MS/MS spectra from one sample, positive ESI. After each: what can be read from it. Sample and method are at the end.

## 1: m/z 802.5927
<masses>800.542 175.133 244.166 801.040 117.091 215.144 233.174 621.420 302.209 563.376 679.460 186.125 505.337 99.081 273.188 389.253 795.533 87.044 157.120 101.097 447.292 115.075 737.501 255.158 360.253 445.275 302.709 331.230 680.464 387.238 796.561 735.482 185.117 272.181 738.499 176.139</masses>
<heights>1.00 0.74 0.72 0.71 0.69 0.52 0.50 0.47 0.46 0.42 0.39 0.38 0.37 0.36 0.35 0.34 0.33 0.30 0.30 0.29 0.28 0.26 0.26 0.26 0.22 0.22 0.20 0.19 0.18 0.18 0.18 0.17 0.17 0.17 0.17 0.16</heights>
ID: Fragments with one fitting formula: 115.075 C6H11O2+, 99.081 C6H11O+, 87.044 C4H7O2+. Elutes at 8.8 min.

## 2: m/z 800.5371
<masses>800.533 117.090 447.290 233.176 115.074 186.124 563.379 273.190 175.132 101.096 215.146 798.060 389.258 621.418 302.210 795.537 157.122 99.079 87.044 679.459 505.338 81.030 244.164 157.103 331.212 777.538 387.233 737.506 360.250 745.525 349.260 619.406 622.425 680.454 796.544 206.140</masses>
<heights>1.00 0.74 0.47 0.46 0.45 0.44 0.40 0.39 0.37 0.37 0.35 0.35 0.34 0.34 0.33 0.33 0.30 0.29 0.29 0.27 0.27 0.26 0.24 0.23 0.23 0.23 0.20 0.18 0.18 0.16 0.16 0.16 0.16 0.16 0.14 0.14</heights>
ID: Fragments with one fitting formula: 157.122 C9H17O2+, 87.044 C4H7O2+. Elutes at 8.8 min.

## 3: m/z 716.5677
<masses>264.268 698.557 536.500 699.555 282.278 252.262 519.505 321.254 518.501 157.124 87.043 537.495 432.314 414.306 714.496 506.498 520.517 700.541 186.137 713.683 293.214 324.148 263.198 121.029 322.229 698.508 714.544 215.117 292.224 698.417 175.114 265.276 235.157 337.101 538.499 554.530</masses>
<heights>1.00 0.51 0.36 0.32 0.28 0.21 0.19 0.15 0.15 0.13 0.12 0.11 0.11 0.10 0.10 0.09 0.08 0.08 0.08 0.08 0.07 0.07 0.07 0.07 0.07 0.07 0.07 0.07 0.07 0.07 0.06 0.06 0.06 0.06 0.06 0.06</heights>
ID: Likely formula C40H77NO9 ([M+H]+, ion C40H78NO9+). Class: Sphingolipids. Elutes at 8.9 min.
Annotated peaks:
m/z 698.557 C40H76NO8+ loss of H2O
m/z 554.530 C38H68NO+
m/z 538.499 C37H64NO+
m/z 282.278 C18H36NO+
m/z 264.268 C18H34N+
m/z 121.029 C7H5O2+
m/z 87.043 C4H7O2+

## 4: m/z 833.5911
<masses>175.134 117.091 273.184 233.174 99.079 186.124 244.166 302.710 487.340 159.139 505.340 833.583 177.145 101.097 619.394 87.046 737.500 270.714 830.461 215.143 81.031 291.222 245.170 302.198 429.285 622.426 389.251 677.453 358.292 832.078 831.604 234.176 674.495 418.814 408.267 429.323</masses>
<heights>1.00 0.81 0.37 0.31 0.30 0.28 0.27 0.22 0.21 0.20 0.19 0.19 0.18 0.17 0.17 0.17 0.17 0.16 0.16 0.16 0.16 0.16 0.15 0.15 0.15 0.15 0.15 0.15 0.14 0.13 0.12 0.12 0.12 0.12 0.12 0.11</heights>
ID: Fragments with one fitting formula: 117.091 C6H13O2+, 101.097 C6H13O+. Elutes at 8.9 min.

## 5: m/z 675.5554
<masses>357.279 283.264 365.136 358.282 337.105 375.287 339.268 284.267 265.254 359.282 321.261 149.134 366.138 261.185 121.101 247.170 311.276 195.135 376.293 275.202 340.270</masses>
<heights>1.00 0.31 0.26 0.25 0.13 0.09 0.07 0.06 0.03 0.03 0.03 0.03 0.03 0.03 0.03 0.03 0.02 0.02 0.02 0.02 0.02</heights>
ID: Ion formula probably C42H75O6+. This scan alone may not settle the call. Elutes at 8.9 min.
Ranked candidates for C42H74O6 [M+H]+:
CCCCCCC(O)CCCCCCCCCCC(=O)OC1CCC2(C)C(CCC3C2CC(O)C2(C)C(C(C)CCC(=O)O)CCC32)C1 (in silico), p=6%
CCCCCCC(O)CCCCCCCCCCC(=O)OC1CCC2(C)C(C1)CC(O)C1C2CCC2(C)C(C(C)CCC(=O)O)CCC12 (in silico), p=4%
not listed, p=90%
Annotated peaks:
m/z 375.287 C24H39O3+
m/z 357.279 C24H37O2+
m/z 339.268 C24H35O+
m/z 283.264 C18H35O2+

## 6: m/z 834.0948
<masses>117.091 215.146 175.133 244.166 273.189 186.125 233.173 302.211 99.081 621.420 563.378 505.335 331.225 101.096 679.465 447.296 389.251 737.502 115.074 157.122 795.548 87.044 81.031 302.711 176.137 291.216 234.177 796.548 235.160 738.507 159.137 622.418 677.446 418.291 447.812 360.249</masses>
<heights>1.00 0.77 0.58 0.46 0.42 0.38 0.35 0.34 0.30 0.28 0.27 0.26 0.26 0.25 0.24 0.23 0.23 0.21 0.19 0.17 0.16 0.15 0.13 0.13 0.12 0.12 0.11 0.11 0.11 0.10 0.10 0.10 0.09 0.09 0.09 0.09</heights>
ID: Fragments with one fitting formula: 117.091 C6H13O2+, 101.096 C6H13O+, 99.081 C6H11O+, 87.044 C4H7O2+. Elutes at 8.9 min.

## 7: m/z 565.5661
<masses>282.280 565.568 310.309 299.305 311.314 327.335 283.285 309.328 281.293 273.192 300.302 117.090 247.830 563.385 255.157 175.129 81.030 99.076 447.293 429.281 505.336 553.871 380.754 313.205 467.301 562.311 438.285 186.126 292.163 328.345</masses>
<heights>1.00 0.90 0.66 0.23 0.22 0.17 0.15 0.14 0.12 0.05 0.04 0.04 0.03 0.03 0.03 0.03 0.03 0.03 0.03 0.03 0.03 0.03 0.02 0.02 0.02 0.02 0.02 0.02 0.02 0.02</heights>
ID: Likely N-[2-(hexadecanoylamino)ethyl]octadecanamide, CCCCCCCCCCCCCCCCCC(=O)NCCNC(=O)CCCCCCCCCCCCCCC or a close isomer (C36H72N2O2, [M+H]+). Class: Fatty Acyls. This scan alone may not settle the call. Elutes at 8.9 min.
Ranked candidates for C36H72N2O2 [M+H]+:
N-[2-(hexadecanoylamino)ethyl]octadecanamide, CCCCCCCCCCCCCCCCCC(=O)NCCNC(=O)CCCCCCCCCCCCCCC, p=74%
not listed, p=26%
Annotated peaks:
m/z 565.568 precursor
m/z 327.335 C20H43N2O+
m/z 310.309 C20H40NO+
m/z 299.305 C18H39N2O+
m/z 282.280 C18H36NO+

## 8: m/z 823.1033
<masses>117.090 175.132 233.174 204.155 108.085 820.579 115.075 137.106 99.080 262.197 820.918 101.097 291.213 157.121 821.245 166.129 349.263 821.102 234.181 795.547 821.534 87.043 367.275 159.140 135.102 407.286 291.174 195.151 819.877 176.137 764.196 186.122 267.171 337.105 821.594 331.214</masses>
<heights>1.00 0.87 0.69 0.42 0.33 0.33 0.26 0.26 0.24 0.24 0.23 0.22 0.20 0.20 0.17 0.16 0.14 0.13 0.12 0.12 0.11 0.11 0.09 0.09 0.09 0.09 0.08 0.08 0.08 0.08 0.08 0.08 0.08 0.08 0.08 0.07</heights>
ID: Fragments with one fitting formula: 135.102 C6H15O3+, 99.080 C6H11O+. Elutes at 8.9 min.

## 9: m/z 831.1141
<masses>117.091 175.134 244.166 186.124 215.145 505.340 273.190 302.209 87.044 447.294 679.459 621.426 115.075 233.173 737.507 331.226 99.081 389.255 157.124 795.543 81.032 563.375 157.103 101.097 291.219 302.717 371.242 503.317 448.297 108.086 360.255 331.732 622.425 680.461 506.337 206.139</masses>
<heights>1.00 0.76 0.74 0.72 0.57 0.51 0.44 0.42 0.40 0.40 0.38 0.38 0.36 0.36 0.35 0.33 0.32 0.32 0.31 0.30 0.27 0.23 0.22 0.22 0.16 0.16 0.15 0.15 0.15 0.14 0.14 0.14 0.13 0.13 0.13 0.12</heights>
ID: Fragments with one fitting formula: 117.091 C6H13O2+, 87.044 C4H7O2+. Elutes at 8.9 min.

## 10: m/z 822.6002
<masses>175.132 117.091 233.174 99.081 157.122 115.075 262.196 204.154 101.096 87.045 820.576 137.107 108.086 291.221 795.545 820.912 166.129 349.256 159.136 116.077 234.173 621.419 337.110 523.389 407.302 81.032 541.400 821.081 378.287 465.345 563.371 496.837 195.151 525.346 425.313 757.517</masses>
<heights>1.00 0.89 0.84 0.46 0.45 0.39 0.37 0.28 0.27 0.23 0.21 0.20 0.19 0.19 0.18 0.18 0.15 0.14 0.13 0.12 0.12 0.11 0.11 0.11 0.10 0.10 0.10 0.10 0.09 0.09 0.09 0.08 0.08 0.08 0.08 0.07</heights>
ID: Fragments with one fitting formula: 157.122 C9H17O2+, 137.107 C8H13N2+, 117.091 C6H13O2+, 101.096 C6H13O+, 99.081 C6H11O+, 87.045 C4H7O2+. Elutes at 8.9 min.

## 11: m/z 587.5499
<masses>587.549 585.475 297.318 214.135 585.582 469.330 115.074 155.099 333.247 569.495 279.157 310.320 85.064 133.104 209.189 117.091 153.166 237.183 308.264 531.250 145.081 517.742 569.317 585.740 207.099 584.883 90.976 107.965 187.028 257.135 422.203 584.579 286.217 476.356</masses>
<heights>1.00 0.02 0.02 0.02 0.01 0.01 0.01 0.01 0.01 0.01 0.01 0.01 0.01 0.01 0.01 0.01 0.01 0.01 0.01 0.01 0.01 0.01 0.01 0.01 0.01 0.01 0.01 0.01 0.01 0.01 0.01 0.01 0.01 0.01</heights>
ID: Ion formula probably C36H72N2NaO2+. This ion alone may not settle the call. Elutes at 9.0 min.

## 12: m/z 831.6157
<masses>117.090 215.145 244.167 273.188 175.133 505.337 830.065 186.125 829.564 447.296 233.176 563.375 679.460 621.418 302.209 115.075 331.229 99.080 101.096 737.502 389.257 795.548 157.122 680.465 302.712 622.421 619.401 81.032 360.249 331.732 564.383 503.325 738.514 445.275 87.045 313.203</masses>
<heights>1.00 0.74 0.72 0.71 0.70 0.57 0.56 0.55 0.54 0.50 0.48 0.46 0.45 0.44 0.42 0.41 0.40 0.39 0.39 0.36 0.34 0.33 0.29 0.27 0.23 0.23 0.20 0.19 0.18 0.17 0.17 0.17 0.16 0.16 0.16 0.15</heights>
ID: Fragments with one fitting formula: 157.122 C9H17O2+, 101.096 C6H13O+. Elutes at 9.0 min.

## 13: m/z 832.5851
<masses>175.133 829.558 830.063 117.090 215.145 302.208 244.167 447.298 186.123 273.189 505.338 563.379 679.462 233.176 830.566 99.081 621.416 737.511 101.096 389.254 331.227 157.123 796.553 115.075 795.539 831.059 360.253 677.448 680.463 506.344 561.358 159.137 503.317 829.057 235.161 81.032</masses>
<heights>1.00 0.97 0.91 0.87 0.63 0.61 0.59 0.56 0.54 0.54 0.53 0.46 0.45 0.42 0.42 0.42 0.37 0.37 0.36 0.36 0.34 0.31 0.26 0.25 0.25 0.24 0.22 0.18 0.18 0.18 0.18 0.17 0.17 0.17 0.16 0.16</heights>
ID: Ion formula probably C48H83NO8P+. The call may need more than this one scan. Elutes at 9.0 min.

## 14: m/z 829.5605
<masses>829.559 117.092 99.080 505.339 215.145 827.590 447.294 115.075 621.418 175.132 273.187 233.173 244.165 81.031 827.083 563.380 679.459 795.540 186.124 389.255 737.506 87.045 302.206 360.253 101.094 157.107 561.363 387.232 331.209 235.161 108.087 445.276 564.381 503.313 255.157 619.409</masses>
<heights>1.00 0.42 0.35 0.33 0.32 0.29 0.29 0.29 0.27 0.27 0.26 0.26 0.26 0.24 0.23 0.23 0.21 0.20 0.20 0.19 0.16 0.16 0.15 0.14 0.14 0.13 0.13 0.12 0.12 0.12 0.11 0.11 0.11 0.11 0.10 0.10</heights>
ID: Fragments with one fitting formula: 117.092 C6H13O2+, 115.075 C6H11O2+, 99.080 C6H11O+. Elutes at 9.0 min.

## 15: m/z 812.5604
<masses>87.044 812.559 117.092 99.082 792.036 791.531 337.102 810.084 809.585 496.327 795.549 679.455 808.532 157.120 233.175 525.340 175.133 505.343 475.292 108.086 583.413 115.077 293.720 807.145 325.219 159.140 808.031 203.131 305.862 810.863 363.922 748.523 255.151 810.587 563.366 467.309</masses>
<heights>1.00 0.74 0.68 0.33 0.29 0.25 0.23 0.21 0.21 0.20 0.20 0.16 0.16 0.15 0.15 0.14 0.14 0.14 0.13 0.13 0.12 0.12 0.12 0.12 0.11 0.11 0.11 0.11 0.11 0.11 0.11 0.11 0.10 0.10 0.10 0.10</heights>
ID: Fragments with one fitting formula: 117.092 C6H13O2+, 87.044 C4H7O2+. Elutes at 9.0 min.

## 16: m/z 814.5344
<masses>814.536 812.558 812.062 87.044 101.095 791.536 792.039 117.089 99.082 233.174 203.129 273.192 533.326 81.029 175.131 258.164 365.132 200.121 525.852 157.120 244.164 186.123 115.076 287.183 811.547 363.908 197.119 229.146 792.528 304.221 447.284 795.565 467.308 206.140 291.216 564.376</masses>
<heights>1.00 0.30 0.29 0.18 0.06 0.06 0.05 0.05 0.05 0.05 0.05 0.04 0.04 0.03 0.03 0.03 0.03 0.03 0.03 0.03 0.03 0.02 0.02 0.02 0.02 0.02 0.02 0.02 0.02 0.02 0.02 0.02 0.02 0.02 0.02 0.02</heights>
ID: Fragments with one fitting formula: 115.076 C6H11O2+, 87.044 C4H7O2+. Elutes at 9.0 min.

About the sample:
Species: Homo sapiens
Acquired on: maXis
Material: feces
Title: Danone fermentation study
